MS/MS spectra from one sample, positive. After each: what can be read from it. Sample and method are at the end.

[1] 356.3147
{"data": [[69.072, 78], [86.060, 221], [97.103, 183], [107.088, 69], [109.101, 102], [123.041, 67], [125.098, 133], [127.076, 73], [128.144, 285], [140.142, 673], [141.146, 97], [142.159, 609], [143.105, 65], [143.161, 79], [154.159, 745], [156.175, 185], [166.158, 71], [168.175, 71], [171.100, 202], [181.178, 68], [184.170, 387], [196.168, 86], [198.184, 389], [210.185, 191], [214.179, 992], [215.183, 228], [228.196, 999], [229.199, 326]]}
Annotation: Ion formula probably C21H42NO3+. Confidence 0.54. RT 9.0 min.
Annotated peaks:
  86.060: C4H8NO+
  109.101: C8H13+
  142.159: C9H20N+
  154.159: C10H20N+
  156.175: C10H22N+
  166.158: C11H20N+
  171.100: C9H15O3+
  184.170: C11H22NO+
  198.184: C12H24NO+
  210.185: C13H24NO+
  214.179: C12H24NO2+
  228.196: C13H26NO2+

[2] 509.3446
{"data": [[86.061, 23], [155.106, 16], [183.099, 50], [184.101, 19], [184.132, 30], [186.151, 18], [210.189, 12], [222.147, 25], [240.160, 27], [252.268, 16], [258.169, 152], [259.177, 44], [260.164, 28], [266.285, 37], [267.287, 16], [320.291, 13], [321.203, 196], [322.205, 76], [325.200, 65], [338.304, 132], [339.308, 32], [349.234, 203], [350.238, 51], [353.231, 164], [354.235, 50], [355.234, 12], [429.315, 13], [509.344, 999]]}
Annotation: Ion formula probably C27H50NaO7+. RT 9.3 min.

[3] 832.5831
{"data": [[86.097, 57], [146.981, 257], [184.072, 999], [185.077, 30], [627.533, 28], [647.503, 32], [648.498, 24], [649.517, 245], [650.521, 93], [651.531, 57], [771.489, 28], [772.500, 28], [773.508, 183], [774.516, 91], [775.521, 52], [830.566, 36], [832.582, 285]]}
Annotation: Ion formula probably C46H84NNaO8P+. Confidence 0.61. RT 9.1 min.
Annotated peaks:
  86.097: C5H12N+
  146.981: C2H5NaO4P+
  773.508: C43H75NaO8P+ loss of C3H9N
  775.521: C43H77NaO8P+ loss of C3H7N
  832.582: precursor

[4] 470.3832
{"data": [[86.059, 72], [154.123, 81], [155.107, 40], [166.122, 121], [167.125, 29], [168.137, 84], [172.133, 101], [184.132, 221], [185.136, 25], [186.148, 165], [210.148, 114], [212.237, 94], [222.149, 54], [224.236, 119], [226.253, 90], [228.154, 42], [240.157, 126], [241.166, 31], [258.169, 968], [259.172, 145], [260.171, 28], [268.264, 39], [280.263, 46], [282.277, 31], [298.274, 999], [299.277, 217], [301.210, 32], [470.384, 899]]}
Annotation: Tentative formulas, best first: C27H52NO5+ 0.79. Under C27H52NO5+: fragments: 298.274 C18H36NO2+, 280.263 C18H34NO+, 258.169 C13H24NO4+, 226.253 C15H32N+, 224.236 C15H30N+, 222.149 C13H20NO2+, 212.237 C14H30N+, 210.148 C12H20NO2+, 186.148 C10H20NO2+, 184.132 C10H18NO2+, 172.133 C9H18NO2+, 168.137 C10H18NO+, 166.122 C10H16NO+, 154.123 C9H16NO+, 86.059 C4H8NO+. RT 8.8 min.

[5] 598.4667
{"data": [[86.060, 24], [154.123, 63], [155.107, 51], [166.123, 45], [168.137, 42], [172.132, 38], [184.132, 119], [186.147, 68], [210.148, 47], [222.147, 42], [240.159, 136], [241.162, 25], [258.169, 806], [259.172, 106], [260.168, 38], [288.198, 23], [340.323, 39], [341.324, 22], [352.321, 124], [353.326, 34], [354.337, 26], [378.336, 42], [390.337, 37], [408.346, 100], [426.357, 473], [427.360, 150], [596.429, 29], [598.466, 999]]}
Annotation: Fragments with one fitting formula: 166.123 C10H16NO+, 155.107 C9H15O2+. RT 9.5 min.

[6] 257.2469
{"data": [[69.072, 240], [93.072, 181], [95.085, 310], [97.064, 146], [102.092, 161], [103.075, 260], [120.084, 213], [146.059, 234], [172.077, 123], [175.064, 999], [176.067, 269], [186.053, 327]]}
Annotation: Ion C16H33O2+, likely [M+H]+ of C16H32O2; structure open. Some main peaks are unassigned, so the spectrum may be mixed. RT 8.9 min.

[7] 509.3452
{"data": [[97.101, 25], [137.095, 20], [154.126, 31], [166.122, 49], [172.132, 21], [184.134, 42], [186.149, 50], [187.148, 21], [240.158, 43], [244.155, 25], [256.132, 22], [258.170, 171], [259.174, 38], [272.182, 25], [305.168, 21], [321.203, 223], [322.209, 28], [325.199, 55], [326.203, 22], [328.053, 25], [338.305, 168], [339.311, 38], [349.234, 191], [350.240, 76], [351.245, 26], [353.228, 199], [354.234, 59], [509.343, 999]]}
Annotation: Ion formula probably C27H50NaO7+. RT 9.3 min.

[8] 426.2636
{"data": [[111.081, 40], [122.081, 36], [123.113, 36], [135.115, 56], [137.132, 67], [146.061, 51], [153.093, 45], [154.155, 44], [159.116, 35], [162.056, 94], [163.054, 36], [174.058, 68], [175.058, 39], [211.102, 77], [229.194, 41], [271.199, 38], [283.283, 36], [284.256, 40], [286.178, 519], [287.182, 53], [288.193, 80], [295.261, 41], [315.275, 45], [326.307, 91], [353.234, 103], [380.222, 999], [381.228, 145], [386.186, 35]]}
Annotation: Precursor loses C2H6O to 380.222. Fragments with one fitting formula: 137.132 C10H17+. RT 9.2 min.

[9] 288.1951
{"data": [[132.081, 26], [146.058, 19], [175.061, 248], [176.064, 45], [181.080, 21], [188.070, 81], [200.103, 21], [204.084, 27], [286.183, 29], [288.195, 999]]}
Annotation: Ion formula C18H26NO2+; adduct and structure open. This scan alone may not settle the call. RT 9.4 min.

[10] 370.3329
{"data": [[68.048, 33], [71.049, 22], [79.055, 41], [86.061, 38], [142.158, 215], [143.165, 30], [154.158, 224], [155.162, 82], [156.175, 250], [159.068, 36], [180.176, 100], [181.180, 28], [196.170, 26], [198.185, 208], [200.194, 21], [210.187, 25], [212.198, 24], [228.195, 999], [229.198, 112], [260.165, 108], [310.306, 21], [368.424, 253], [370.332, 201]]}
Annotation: Fragments with one fitting formula: 156.175 C10H22N+, 154.158 C10H20N+. RT 9.4 min.

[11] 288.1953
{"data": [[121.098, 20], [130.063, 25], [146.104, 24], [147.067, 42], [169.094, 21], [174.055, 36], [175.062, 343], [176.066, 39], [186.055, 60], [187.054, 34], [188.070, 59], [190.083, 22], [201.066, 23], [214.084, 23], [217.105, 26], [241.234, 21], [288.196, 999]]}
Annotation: Ion formula C18H26NO2+; adduct and structure open. Class: Quinolines and derivatives. This scan alone may not settle the call. Confidence 0.94. RT 9.4 min.
Annotated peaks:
  147.067: C9H9NO+•
  174.055: C10H8NO2+
  175.062: C10H9NO2+•
  188.070: C11H10NO2+
  288.196: precursor

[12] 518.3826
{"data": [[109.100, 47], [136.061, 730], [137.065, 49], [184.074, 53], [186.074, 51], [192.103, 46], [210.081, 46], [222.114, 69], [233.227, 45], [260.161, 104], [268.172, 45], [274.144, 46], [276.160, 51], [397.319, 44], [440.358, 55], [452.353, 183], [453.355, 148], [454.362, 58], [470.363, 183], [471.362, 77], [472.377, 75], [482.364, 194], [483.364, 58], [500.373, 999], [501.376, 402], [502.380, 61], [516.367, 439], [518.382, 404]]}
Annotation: Ion formula C31H52NO5+; adduct and structure open. This scan alone may not settle the call. Confidence 0.95. RT 8.8 min.
Annotated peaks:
  109.100: C8H13+
  233.227: C17H29+
  274.144: C16H20NO3+
  276.160: C16H22NO3+
  452.353: C30H46NO2+ loss of CH6O3
  453.355: C27H49O5+ loss of C4H3N
  470.363: C30H48NO3+ loss of CH4O2
  472.377: C30H50NO3+ loss of CH2O2
  482.364: C31H48NO3+ loss of 2 H2O
  500.373: C31H50NO4+ loss of H2O
  518.382: precursor

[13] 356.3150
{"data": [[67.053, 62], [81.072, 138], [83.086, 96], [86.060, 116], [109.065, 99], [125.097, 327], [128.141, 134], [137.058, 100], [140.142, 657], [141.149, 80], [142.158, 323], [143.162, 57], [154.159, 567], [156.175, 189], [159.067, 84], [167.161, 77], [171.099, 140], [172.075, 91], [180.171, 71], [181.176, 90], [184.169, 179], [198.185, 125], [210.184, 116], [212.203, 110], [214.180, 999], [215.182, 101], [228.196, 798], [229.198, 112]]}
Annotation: Ion formula probably C21H42NO3+. Confidence 0.54. RT 9.1 min.
Annotated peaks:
  67.053: C5H7+
  83.086: C6H11+
  86.060: C4H8NO+
  109.065: C7H9O+
  142.158: C9H20N+
  154.159: C10H20N+
  156.175: C10H22N+
  184.169: C11H22NO+
  198.185: C12H24NO+
  210.184: C13H24NO+
  214.180: C12H24NO2+
  228.196: C13H26NO2+

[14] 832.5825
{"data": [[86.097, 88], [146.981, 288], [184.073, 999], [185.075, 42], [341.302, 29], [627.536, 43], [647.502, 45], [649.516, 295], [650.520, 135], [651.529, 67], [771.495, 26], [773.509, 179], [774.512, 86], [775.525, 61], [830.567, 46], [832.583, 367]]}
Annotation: Ion formula probably C46H84NNaO8P+. Class: Glycerophospholipids. Confidence 0.61. RT 9.0 min.
Annotated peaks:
  86.097: C5H12N+
  146.981: C2H5NaO4P+
  773.509: C43H75NaO8P+ loss of C3H9N
  832.583: precursor

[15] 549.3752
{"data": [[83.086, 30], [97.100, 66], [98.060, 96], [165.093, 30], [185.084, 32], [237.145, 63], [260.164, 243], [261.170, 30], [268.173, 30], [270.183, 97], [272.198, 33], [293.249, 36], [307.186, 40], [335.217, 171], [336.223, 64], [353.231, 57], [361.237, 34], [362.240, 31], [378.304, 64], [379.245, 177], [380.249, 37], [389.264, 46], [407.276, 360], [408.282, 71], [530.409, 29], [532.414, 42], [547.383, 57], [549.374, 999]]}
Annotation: Ion formula probably C32H53O7+. This scan alone may not settle the call. RT 9.5 min.

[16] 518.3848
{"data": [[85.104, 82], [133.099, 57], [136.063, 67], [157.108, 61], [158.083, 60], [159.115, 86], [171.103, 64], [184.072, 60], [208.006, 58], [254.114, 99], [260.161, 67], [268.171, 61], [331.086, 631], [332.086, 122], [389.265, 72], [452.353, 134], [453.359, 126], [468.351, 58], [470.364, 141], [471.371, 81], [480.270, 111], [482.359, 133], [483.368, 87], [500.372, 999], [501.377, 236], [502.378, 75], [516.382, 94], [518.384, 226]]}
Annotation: Ion formula C31H52NO5+; adduct and structure open. This scan alone may not settle the call. Confidence 0.92. RT 9.1 min.
Annotated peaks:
  452.353: C30H46NO2+ loss of CH6O3
  470.364: C30H48NO3+ loss of CH4O2
  482.359: C31H48NO3+ loss of 2 H2O
  500.372: C31H50NO4+ loss of H2O

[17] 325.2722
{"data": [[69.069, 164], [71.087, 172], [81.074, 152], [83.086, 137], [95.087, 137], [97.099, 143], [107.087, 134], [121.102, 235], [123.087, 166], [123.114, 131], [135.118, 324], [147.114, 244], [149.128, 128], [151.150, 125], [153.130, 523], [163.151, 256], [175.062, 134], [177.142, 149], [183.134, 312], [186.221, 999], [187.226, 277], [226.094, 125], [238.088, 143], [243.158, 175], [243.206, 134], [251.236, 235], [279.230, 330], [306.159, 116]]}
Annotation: Ion formula probably C20H37O3+. Some main peaks are unassigned, so the spectrum may be mixed. RT 8.8 min.

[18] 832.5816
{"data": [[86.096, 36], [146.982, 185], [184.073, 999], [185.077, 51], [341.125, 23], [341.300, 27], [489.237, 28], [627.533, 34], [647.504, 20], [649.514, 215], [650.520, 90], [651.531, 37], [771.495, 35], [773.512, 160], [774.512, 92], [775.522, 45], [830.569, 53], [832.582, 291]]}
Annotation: Ion formula probably C46H84NNaO8P+. Class: Glycerophospholipids. Confidence 0.61. RT 9.1 min.
Annotated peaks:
  146.982: C2H5NaO4P+
  773.512: C43H75NaO8P+ loss of C3H9N
  775.522: C43H77NaO8P+ loss of C3H7N
  832.582: precursor

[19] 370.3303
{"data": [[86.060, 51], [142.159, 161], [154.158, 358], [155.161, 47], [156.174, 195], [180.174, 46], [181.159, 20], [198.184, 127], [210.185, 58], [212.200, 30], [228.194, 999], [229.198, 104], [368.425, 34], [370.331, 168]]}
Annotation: Ion C22H44NO3+, likely [M+H]+ of C22H43NO3; structure open. Confidence 0.81. RT 9.4 min.
Annotated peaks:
  86.060: C4H8NO+
  142.159: C9H20N+
  154.158: C10H20N+
  156.174: C10H22N+
  180.174: C12H22N+
  198.184: C12H24NO+
  210.185: C13H24NO+
  228.194: C13H26NO2+
  370.331: precursor

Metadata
Organism or sample type: Pseudomonas aeruginosa
Instrument: impact
Study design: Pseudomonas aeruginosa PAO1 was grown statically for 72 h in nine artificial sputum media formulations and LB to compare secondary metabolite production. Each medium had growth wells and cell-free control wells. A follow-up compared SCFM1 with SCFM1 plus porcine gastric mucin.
This injection: setting: static 24-well plate, 37 C; time: 72 h; porcine gastric mucin % w/v: 0.5; medium: Soothill artificial sputum medium; strain: PAO1
Study: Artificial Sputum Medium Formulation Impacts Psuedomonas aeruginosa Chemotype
